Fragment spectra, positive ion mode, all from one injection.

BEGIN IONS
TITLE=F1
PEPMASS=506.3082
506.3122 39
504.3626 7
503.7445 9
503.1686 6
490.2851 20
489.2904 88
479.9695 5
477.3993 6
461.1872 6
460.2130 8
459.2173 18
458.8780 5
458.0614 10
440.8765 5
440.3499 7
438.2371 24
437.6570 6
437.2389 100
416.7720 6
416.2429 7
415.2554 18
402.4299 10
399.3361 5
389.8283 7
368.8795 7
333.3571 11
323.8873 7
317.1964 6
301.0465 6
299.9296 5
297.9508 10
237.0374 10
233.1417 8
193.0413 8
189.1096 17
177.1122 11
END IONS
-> Formula candidates: C28H44NO7+, score 0.10. RT = 2.6 min

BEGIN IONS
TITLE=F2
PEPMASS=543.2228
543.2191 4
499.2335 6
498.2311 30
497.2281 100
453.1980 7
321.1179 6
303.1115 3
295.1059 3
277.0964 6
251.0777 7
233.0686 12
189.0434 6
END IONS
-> Formula candidates: C33H32N2NaO4+, score 0.24. RT = 2.7 min

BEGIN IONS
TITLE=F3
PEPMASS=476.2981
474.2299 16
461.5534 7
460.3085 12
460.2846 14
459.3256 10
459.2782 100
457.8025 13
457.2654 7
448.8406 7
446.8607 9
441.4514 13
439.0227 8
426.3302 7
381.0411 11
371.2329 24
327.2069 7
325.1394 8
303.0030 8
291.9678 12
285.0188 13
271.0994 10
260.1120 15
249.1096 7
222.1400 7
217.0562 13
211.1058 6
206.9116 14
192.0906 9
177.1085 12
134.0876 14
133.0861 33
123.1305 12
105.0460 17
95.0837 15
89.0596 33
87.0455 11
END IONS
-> Small ions: 89.0596 C4H9O2+, 87.0455 C4H7O2+. Often a marker: 89.0596 (polyethylene glycol unit); isomers are possible. RT = 2.7 min

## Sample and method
Source: Homo sapiens
MS platform: maXis
Extract: ethanol-water 1:1
Material: facial skin swab
Method: C18 reverse phase, ESI positive, maXis
Clinical group: healthy
Dataset: Shiseido skin samples
MassIVE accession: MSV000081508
